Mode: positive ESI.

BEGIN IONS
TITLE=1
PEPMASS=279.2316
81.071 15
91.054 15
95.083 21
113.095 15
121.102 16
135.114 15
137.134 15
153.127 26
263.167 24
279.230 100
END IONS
Ion formula C18H31O2+; adduct and structure open. Retention time: 4.7 min.

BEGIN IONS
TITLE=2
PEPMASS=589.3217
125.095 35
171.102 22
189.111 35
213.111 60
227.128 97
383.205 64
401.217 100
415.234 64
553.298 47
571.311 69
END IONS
Tentative composition C29H49O12+. Retention time: 4.9 min.
Assigned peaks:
  m/z 125.095 C8H13O+
  m/z 189.111 C9H17O4+
  m/z 213.111 C11H17O4+
  m/z 227.128 C12H19O4+
  m/z 383.205 C20H31O7+
  m/z 401.217 C20H33O8+
  m/z 553.298 C29H45O10+
  m/z 571.311 C29H47O11+

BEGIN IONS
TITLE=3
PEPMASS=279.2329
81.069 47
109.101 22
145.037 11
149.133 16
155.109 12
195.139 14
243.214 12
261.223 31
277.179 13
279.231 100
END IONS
Ion formula C18H31O2+; adduct and structure open. A better scan would help confirm this. Retention time: 4.7 min.

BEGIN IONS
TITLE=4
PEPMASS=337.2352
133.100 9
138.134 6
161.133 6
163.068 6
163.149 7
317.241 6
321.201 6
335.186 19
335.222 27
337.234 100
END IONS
Tentative composition C18H34NaO4+. A better scan would help confirm this. Retention time: 4.8 min.

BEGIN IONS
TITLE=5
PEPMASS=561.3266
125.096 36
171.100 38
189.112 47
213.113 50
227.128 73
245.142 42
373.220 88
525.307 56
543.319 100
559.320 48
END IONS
Ion formula C28H49O11+; adduct and structure open. A better scan would help confirm this. Retention time: 4.8 min.

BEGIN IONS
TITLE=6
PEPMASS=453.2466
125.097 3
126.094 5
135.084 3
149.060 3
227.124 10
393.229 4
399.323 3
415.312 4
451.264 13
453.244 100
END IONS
Not annotated. Retention time: 4.6 min.

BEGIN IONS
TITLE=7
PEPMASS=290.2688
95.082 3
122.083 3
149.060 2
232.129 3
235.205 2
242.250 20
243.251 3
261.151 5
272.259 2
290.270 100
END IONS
No annotation. Retention time: 4.6 min.

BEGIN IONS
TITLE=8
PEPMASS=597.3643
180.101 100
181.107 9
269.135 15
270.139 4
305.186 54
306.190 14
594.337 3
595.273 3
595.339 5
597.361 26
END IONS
[M+H]+ of C33H48N4O6, probably Stercobilinogen, CCC1C(=O)NC(Cc2[nH]c(Cc3[nH]c(CC4NC(=O)C(C)C4CC)c(C)c3CCC(=O)O)c(CCC(=O)O)c2C)C1C. Class: Tetrapyrroles and derivatives. Retention time: 4.7 min.
Assigned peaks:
  m/z 180.101 C10H14NO2+
  m/z 269.135 C12H19N3O4+•
  m/z 305.186 C17H25N2O3+
  m/z 597.361 C33H49N4O6+ (precursor)
Ranked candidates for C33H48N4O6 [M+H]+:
  71% Stercobilinogen, CCC1C(=O)NC(Cc2[nH]c(Cc3[nH]c(CC4NC(=O)C(C)C4CC)c(C)c3CCC(=O)O)c(CCC(=O)O)c2C)C1C
  29% none of these

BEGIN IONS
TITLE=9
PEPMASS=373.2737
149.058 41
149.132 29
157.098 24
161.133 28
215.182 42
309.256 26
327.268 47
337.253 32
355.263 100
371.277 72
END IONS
Neutral losses: CH2O2 + H2O to 309.256. By mass alone: 149.132 C11H17+. Retention time: 4.8 min.

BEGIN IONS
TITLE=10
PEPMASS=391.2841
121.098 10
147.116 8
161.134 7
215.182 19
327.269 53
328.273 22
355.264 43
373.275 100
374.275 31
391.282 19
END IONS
Ion formula C24H39O4+; adduct and structure open. A better scan would help confirm this. Retention time: 4.6 min.

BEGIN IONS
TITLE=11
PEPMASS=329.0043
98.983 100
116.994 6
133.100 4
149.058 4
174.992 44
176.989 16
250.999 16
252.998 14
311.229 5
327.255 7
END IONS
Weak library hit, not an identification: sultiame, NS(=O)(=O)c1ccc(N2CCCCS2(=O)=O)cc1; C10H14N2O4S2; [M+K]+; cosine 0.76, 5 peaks. Retention time: 4.7 min.

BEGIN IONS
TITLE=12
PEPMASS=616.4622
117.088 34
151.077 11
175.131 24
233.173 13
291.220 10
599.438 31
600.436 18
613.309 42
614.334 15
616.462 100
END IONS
Tentative composition C30H66NO11+. Retention time: 4.9 min.

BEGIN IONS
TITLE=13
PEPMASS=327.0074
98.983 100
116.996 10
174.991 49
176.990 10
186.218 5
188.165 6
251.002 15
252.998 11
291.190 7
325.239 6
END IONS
Ion formula C9H19Cl3O4P+; adduct and structure open. A better scan would help confirm this. Much of the strong signal is not assigned to this ion. Retention time: 4.7 min.

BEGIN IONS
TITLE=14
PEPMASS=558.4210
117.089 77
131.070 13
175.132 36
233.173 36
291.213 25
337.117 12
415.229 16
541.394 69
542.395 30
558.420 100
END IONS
Ion formula C27H60NO10+; adduct and structure open. This ion alone may not settle the call. Retention time: 4.6 min.

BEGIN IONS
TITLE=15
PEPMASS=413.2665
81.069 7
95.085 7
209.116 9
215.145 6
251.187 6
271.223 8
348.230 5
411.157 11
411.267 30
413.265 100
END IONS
By mass alone: 95.085 C7H11+, 81.069 C6H9+. Retention time: 4.8 min.

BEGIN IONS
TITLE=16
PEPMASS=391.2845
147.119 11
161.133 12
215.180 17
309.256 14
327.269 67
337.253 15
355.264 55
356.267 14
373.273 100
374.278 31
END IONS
Ion formula C24H39O4+; adduct and structure open. A better scan would help confirm this. Retention time: 4.6 min.

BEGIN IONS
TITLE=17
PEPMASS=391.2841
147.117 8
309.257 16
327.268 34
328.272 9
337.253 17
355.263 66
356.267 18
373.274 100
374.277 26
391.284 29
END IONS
Ion formula C24H39O4+; adduct and structure open. A better scan would help confirm this. Retention time: 4.7 min.

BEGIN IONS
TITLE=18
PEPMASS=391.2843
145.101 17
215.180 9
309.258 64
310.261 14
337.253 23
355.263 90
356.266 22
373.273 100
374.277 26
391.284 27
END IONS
Ion formula C24H39O4+; adduct and structure open. A better scan would help confirm this. Retention time: 4.9 min.

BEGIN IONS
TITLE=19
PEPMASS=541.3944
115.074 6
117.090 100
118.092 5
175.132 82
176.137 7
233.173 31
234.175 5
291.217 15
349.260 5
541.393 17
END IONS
[M+H]+ of C27H56O10, probably PPG (9), CC(O)COC(C)COC(C)COC(C)COC(C)COC(C)COC(C)COC(C)COC(C)CO. Class: Organooxygen compounds. Retention time: 4.6 min.
Assigned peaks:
  m/z 115.074 C6H11O2+
  m/z 117.090 C6H13O2+
  m/z 175.132 C9H19O3+
  m/z 233.173 C12H25O4+
  m/z 541.393 C27H57O10+ (precursor)
Ranked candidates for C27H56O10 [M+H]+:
  82% PPG (9), CC(O)COC(C)COC(C)COC(C)COC(C)COC(C)COC(C)COC(C)COC(C)CO
  18% none of these

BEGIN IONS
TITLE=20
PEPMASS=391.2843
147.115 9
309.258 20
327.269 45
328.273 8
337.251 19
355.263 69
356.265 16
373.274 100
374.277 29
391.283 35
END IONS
[M+H]+ of C24H38O4; best candidate, uncertain: 12-Ketolithocholic acid, CC(CCC(=O)O)C1CCC2C3CCC4CC(O)CCC4(C)C3CC(=O)C12C. Class: Steroids and steroid derivatives. Retention time: 4.8 min.
Assigned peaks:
  m/z 147.115 C11H15+
  m/z 309.258 C23H33+
  m/z 337.251 C24H33O+
  m/z 355.263 C24H35O2+
  m/z 373.274 C24H37O3+
  m/z 391.283 C24H39O4+ (precursor)
Ranked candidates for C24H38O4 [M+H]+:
  59% 12-Ketolithocholic acid, CC(CCC(=O)O)C1CCC2C3CCC4CC(O)CCC4(C)C3CC(=O)C12C
  7% CC(CCC(=O)O)C1CCC2C3CCC4CCCCC4(C)C3C(=O)C(O)C12C
  4% 3beta-Hydroxy-11-oxo-5beta-cholan-24-oic Acid, CC(CCC(=O)O)C1CCC2C3CCC4CC(O)CCC4(C)C3C(=O)CC12C
  4% 3a,7k-chenodeoxy-cholic-acid, CC(CCC(=O)O)C1CCC2C3C(=O)CC4CC(O)CCC4(C)C3CCC12C
  4% 7beta-Hydroxy-12-oxo-5beta-cholan-24-oic Acid, CC(CCC(=O)O)C1CCC2C3C(O)CC4CCCCC4(C)C3CC(=O)C12C
  22% none of these

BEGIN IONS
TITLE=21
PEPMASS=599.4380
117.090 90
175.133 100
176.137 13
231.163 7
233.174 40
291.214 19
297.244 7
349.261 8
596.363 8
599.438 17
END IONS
Ion formula C30H63O11+; adduct and structure open. A better scan would help confirm this. Retention time: 4.9 min.
Assigned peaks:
  m/z 117.090 C6H13O2+
  m/z 233.174 C12H25O4+
  m/z 291.214 C15H31O5+
  m/z 599.438 C30H63O11+ (precursor)

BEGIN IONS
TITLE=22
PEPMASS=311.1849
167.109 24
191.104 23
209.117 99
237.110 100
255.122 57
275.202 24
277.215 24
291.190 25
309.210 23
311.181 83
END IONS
Neutral losses: C4H8 to 255.122. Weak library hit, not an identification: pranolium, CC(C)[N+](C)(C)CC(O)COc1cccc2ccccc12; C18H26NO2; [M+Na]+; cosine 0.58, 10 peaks. Retention time: 4.7 min.

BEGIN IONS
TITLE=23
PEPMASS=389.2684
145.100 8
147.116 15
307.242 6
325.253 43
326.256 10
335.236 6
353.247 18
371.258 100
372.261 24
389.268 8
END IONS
Tentatively 3,12-Diketocholanic acid, CC(CCC(=O)O)C1CCC2C3CCC4CC(=O)CCC4(C)C3CC(=O)C12C or a related isomer (C24H36O4, [M+H]+). Class: Steroids and steroid derivatives. Retention time: 5.0 min.
Assigned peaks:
  m/z 145.100 C11H13+
  m/z 147.116 C11H15+
  m/z 335.236 C24H31O+
  m/z 353.247 C24H33O2+
  m/z 371.258 C24H35O3+
  m/z 389.268 C24H37O4+ (precursor)
Ranked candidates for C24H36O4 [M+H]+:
  32% 3,12-Diketocholanic acid, CC(CCC(=O)O)C1CCC2C3CCC4CC(=O)CCC4(C)C3CC(=O)C12C
  5% 7,12-Dioxo-5beta-cholan-24-oic acid, CC(CCC(=O)O)C1CCC2C3C(=O)CC4CCCCC4(C)C3CC(=O)C12C
  63% none of these

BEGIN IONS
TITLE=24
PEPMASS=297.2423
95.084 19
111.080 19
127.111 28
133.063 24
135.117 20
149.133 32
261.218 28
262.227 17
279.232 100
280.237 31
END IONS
Ion formula C18H33O3+; adduct and structure open. Retention time: 4.8 min.

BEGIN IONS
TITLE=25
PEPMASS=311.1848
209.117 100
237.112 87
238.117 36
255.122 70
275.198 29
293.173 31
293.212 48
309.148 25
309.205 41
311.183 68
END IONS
Tentative composition C17H27O5+. Retention time: 4.7 min.

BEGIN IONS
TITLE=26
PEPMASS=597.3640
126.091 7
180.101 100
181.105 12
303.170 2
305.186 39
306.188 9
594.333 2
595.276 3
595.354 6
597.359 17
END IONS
[M+H]+ of C33H48N4O6, probably Stercobilinogen, CCC1C(=O)NC(Cc2[nH]c(Cc3[nH]c(CC4NC(=O)C(C)C4CC)c(C)c3CCC(=O)O)c(CCC(=O)O)c2C)C1C. Retention time: 4.7 min.
Assigned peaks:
  m/z 126.091 C7H12NO+
  m/z 180.101 C10H14NO2+
  m/z 305.186 C17H25N2O3+
  m/z 597.359 C33H49N4O6+ (precursor)
Ranked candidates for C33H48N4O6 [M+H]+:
  72% Stercobilinogen, CCC1C(=O)NC(Cc2[nH]c(Cc3[nH]c(CC4NC(=O)C(C)C4CC)c(C)c3CCC(=O)O)c(CCC(=O)O)c2C)C1C
  28% none of these

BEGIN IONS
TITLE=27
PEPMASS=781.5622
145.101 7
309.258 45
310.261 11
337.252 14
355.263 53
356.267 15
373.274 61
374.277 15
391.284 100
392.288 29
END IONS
Ion formula C48H77O8+; adduct and structure open. A better scan would help confirm this. Retention time: 4.9 min.

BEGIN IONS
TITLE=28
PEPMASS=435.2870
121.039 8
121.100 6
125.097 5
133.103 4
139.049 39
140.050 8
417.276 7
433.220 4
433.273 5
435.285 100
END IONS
Neutral losses: H2O to 417.276. By mass alone: 139.049 C6H7N2O2+, 121.100 C9H13+. Retention time: 4.6 min.

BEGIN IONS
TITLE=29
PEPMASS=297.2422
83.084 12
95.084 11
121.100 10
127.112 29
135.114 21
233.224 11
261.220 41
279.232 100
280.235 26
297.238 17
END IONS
Ion formula C18H33O3+; adduct and structure open. A better scan would help confirm this. Retention time: 4.8 min.

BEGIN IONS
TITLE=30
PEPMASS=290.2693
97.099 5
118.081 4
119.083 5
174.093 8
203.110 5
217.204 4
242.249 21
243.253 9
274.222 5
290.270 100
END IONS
Unassigned. Retention time: 4.6 min.

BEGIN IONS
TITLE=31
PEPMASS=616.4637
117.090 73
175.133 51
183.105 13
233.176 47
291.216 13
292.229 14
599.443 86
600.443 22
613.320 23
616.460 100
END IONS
Tentative composition C30H66NO11+. This ion alone may not settle the call. Retention time: 4.9 min.

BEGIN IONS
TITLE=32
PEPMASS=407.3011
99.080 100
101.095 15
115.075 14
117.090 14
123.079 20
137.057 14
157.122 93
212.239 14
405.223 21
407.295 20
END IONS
By mass alone: 157.122 C9H17O2+, 117.090 C6H13O2+, 115.075 C6H11O2+. Formula candidates: C21H43O7+ (46% of fragment height); C22H39N4O3+ (59% of fragment height). Retention time: 4.8 min.

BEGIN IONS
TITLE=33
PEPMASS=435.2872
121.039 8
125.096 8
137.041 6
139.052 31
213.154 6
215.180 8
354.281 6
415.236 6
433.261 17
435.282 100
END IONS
By mass alone: 125.096 C8H13O+. Retention time: 4.6 min.

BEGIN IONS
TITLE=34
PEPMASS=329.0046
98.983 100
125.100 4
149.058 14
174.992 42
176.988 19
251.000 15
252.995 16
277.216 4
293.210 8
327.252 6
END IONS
Formula candidates: C6H11N4O8P2+ (55% of fragment height). Retention time: 4.7 min.

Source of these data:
Sample origin: Homo sapiens
MS platform: maXis
Preparation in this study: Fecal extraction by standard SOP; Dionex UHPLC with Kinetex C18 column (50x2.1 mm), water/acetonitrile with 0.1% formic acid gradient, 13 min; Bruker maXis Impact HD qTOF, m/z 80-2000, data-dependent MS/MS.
Sample metadata: material: feces
Title: Danone fermentation study
MassIVE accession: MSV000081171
